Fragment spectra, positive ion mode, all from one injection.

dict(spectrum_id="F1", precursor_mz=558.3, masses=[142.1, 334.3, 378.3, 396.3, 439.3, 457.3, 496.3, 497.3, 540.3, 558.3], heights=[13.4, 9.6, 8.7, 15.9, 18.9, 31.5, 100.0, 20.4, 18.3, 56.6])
Likely formula C30H49NO7 ([M+Na]+, ion C30H49NNaO7+). (p = 0.72). Retention time: 1.4 min.

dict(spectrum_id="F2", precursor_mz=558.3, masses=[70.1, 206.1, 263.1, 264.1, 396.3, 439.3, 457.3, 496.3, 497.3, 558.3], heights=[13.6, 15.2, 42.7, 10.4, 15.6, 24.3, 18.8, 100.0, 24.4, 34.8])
Best ion formula, uncertain: C30H49NNaO7+. Likely class: Steroids and steroid derivatives. A better scan would help confirm this. (p = 0.72). Retention time: 1.2 min.

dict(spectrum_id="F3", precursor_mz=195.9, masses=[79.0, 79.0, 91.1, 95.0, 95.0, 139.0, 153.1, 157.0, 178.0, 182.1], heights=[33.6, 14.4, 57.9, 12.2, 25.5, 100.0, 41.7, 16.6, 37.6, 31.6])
Reads as inorganic or metal-containing ion. A better scan would help confirm this. (p = 0.77). Retention time: 2.2 min.

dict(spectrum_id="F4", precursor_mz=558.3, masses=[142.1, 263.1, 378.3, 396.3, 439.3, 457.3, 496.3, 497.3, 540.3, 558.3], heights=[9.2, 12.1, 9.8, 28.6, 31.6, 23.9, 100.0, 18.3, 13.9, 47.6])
Likely formula C30H49NO7 ([M+Na]+, ion C30H49NNaO7+). Retention time: 1.4 min.

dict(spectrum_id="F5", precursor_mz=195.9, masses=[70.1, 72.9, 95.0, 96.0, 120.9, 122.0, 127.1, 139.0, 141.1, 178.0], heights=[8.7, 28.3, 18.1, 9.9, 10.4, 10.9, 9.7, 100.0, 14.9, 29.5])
Reads as inorganic or metal-containing ion. A better scan would help confirm this. (p = 0.77). Retention time: 2.2 min.

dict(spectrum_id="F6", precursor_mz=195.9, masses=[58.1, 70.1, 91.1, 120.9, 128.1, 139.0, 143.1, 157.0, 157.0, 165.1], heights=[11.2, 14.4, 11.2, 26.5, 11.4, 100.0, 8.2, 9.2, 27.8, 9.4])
Reads as inorganic or metal-containing ion. A better scan would help confirm this. (p = 0.78). Retention time: 2.5 min.

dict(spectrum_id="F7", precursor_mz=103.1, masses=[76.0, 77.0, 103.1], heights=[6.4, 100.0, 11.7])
Likely formula C5H10S ([M+H]+, ion C5H11S+). (p = 0.81). Retention time: 0.9 min.
Candidates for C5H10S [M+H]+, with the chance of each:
  Cyclopentanethiol, SC1CCCC1 (22%)
  C#CS(C)(C)C (3%)
  none of these (75%)

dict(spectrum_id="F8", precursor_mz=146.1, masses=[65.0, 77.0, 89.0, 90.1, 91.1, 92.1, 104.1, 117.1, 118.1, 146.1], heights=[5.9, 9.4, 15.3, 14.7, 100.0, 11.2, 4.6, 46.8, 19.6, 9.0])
Best ion formula, uncertain: C6H12NOS+. This spectrum alone may not be enough to confirm it. Retention time: 1.0 min.
